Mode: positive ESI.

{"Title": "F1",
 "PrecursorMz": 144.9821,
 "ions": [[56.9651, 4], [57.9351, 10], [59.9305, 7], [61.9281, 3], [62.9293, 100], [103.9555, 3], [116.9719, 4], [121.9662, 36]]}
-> Reads as inorganic or metal-containing ion. tR 12.6 min.

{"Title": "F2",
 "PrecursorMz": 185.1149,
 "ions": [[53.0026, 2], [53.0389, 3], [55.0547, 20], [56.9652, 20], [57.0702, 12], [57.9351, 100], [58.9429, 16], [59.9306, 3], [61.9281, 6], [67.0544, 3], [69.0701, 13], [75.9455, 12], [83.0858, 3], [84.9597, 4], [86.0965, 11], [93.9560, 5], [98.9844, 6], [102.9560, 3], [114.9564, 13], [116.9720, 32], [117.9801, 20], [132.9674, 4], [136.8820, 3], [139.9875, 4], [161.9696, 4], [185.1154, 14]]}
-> Low-mass fragments fit 57.0702 C4H9+. tR 12.5 min.

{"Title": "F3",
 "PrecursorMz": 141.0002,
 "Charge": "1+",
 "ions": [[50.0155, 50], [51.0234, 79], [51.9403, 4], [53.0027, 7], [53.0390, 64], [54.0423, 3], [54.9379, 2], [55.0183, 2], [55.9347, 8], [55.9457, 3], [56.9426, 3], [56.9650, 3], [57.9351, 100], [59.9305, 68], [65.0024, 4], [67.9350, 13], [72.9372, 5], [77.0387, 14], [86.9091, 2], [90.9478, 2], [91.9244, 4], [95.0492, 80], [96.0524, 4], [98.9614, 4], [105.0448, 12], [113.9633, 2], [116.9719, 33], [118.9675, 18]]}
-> Ion formula C6H5O2S+; adduct and structure open. Some main peaks are unassigned, so the spectrum may be mixed. tR 12.5 min.

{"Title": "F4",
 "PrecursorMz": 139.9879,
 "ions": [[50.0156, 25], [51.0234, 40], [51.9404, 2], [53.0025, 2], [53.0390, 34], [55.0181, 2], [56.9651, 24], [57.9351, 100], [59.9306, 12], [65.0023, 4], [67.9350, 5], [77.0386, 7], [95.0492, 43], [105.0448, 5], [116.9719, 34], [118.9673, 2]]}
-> No annotation. tR 12.5 min.

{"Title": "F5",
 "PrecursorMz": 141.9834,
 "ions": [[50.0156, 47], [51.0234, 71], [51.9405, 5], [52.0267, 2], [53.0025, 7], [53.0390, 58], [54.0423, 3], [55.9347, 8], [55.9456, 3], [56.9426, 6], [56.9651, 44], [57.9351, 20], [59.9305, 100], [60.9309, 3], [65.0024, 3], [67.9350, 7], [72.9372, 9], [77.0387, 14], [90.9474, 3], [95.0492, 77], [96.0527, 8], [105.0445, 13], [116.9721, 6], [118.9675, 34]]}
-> Unassigned. tR 12.5 min.

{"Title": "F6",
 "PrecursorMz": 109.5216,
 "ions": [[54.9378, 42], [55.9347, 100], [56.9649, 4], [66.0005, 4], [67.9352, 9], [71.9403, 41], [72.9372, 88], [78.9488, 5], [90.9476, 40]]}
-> Reads as inorganic or metal-containing ion. tR 12.6 min.

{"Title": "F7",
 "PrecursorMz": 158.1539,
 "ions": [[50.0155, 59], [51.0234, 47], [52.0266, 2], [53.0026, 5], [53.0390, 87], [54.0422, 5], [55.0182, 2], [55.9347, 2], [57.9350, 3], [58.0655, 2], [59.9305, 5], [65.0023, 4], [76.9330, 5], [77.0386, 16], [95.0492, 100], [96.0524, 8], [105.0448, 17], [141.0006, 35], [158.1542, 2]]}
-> No confident match or formula. tR 12.5 min.

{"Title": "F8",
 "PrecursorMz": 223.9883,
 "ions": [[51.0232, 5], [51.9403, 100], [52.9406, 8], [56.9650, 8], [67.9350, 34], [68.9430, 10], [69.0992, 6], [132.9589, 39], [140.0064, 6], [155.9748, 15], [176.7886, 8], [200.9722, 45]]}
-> Reads as inorganic or metal-containing ion. tR 12.6 min.

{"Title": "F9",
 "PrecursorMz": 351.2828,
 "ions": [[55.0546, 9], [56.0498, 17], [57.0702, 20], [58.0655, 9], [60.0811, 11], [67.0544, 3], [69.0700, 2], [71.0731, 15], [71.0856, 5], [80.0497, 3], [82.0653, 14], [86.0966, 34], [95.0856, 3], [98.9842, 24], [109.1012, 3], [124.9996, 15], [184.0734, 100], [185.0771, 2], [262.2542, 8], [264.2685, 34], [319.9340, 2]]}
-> Low-mass fragments fit 86.0966 C5H12N+, 82.0653 C5H8N+, 60.0811 C3H10N+, 58.0655 C3H8N+, 57.0702 C4H9+, 56.0498 C3H6N+, 55.0546 C4H7+. tR 12.5 min.

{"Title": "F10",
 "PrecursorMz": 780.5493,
 "ions": [[55.0546, 10, "C4H7+"], [56.0498, 5, "C3H6N+"], [57.0702, 13, "C4H9+"], [60.0811, 11, "C3H10N+"], [67.0544, 21, "C5H7+"], [69.0701, 5, "C5H9+"], [71.0730, 22], [71.0856, 4], [79.0543, 5, "C6H7+"], [81.0698, 16, "C6H9+"], [86.0964, 100, "C5H12N+"], [91.9261, 3], [95.0858, 8, "C7H11+"], [98.9842, 4], [124.9999, 33], [146.9818, 19, "C2H5NaO4P+"], [184.0733, 80], [597.4862, 8], [721.4774, 5, "C39H71NaO8P+"], [780.5510, 24, "precursor"]]}
-> Probably PC 34:2, C42H80NO8P, as [M+Na]+. This ion alone may not settle the call. tR 12.6 min.

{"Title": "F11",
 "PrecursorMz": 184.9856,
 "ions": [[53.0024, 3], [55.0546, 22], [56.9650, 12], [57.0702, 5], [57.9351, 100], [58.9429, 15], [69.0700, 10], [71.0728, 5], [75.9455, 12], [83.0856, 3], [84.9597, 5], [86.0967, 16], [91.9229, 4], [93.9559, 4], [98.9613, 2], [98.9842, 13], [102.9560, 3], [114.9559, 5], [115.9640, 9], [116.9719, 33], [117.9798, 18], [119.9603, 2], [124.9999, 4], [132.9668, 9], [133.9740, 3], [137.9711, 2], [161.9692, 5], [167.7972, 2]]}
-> Reads as inorganic or metal-containing ion. tR 12.6 min.

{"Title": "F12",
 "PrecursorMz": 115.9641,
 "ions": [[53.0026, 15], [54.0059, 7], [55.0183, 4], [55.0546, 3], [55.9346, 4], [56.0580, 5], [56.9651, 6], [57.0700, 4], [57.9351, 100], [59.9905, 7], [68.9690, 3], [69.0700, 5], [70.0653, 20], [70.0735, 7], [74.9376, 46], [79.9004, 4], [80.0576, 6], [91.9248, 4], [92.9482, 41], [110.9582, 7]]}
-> Probably not a sample metabolite as such: nickel adduct ion, NiC2H4NO+. tR 12.5 min.

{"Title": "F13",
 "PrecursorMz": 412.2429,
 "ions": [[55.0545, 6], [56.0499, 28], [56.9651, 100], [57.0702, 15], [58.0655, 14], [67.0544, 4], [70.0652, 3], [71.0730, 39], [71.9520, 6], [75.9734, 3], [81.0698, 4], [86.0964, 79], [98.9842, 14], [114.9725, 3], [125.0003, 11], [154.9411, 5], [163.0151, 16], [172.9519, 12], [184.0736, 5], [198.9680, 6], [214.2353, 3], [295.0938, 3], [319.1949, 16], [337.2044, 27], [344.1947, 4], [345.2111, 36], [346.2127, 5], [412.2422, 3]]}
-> Low-mass fragments fit 86.0964 C5H12N+, 58.0655 C3H8N+, 57.0702 C4H9+, 56.0499 C3H6N+, 55.0545 C4H7+. tR 12.6 min.

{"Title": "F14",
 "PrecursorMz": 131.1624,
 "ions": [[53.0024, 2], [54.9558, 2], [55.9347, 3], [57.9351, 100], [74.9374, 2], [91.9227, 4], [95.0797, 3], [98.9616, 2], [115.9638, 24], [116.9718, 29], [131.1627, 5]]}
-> Reads as inorganic or metal-containing ion. tR 12.4 min.

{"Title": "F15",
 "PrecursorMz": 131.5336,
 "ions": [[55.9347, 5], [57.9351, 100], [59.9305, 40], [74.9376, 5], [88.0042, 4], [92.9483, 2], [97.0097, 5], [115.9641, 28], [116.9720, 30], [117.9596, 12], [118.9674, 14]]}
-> Reads as inorganic or metal-containing ion. tR 12.5 min.

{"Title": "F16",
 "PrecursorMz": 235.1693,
 "ions": [[51.0233, 4], [53.0027, 4, "C3HO+"], [56.9651, 3], [57.0702, 100, "C4H9+"], [63.0430, 2], [123.0443, 2], [179.1063, 4, "C11H15O2+"], [235.1693, 88, "precursor"]]}
-> [M+H]+ of C15H22O2, probably 3,5-Ditert-butyl-4-hydroxybenzaldehyde, CC(C)(C)c1cc(C=O)cc(C(C)(C)C)c1O. tR 12.5 min.
Chance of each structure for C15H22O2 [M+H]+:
83% 3,5-Ditert-butyl-4-hydroxybenzaldehyde, CC(C)(C)c1cc(C=O)cc(C(C)(C)C)c1O
6% 3,5-Di-tert-butylsalicylaldehyde, CC(C)(C)c1cc(C=O)c(O)c(C(C)(C)C)c1
11% none of these

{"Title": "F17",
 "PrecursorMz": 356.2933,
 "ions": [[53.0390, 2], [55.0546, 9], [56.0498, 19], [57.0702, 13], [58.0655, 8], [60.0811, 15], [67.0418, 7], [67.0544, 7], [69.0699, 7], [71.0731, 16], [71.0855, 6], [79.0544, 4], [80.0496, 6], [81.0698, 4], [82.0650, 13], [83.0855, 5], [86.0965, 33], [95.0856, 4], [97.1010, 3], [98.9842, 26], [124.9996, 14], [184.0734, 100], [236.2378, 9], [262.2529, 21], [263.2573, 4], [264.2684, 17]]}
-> Low-mass fragments fit 86.0965 C5H12N+, 82.0650 C5H8N+, 80.0496 C5H6N+, 71.0855 C5H11+, 69.0699 C5H9+, 67.0544 C5H7+, 60.0811 C3H10N+, 58.0655 C3H8N+, 57.0702 C4H9+, 56.0498 C3H6N+, 55.0546 C4H7+. tR 12.5 min.

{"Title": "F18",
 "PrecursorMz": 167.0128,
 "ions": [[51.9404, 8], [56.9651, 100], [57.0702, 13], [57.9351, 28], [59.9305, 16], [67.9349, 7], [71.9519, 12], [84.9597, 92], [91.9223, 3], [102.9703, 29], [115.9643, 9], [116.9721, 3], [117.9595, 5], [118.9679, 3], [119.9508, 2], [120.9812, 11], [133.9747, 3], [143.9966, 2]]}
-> Reads as inorganic or metal-containing ion. tR 12.5 min.

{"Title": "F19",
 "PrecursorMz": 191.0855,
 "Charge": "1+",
 "ions": [[50.0155, 5, "C4H2+•"], [51.0233, 2, "C4H3+"], [53.0026, 3], [62.0154, 6], [63.0230, 16, "C5H3+"], [74.0150, 4], [74.9998, 3], [86.0150, 2], [87.0231, 3], [165.0699, 15, "C13H9+"], [189.0700, 33], [191.0856, 100, "precursor"]]}
-> Best ion formula, uncertain: C15H11+. tR 12.5 min.
Chance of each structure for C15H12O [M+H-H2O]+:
10% OC1c2ccccc2C=Cc2ccccc21
7% 1-phenylinden-1-ol, OC1(c2ccccc2)C=Cc2ccccc21
4% 9-Anthracenemethanol, OCc1c2ccccc2cc2ccccc12
79% none of these

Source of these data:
Organism or sample type: Homo sapiens
MS platform: Q Exactive
Material: plasma
Clinical group: first episode psychosis
Project: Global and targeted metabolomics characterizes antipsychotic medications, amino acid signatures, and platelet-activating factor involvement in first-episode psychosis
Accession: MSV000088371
